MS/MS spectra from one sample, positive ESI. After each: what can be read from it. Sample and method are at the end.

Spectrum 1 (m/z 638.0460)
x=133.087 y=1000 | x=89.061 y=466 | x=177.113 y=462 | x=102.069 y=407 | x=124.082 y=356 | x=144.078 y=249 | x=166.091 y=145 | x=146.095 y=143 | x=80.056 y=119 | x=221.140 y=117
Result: Small ions: 89.061 C4H9O2+. Commonly read as 89.061 (polyethylene glycol unit), though other structures fit. RT = 4.4 min

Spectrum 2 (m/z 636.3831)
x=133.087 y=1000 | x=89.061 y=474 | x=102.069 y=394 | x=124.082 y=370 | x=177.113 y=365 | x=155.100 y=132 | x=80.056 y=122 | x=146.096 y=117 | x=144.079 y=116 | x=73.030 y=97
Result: Small ions: 89.061 C4H9O2+. Commonly read as 89.061 (polyethylene glycol unit), though other structures fit. RT = 4.4 min

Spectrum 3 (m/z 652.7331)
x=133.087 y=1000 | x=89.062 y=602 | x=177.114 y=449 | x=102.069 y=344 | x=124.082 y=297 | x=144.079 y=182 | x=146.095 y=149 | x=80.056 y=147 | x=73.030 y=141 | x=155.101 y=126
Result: No annotation. RT = 4.4 min

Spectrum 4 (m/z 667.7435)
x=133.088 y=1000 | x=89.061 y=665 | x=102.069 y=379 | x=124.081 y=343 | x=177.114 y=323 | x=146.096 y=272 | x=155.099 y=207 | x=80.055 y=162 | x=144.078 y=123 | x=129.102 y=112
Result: No annotation. RT = 4.4 min

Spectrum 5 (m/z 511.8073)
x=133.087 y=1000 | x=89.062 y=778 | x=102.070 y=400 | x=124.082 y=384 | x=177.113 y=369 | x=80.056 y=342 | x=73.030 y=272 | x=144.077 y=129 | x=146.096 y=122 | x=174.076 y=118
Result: Unassigned. RT = 4.4 min

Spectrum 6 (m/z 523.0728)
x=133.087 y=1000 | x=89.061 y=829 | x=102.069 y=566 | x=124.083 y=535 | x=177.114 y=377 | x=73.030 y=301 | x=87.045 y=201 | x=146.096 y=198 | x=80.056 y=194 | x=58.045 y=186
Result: Small ions: 89.061 C4H9O2+, 87.045 C4H7O2+. Commonly read as 89.061 (polyethylene glycol unit), though other structures fit. RT = 4.5 min

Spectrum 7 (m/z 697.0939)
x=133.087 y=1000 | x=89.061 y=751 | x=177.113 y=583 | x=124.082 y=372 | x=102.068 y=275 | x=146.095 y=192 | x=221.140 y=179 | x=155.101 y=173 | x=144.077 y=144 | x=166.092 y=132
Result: Small ions: 89.061 C4H9O2+. Commonly read as 89.061 (polyethylene glycol unit), though other structures fit. RT = 4.5 min

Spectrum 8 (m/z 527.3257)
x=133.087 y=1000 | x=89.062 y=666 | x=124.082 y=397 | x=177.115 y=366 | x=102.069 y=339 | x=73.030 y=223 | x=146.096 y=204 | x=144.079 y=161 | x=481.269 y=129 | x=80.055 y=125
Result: Unknown. RT = 4.5 min

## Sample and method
Organism: Homo sapiens
Acquired on: impact
Run details: clinical group: inflammatory bowel disease; material: intestinal biopsy
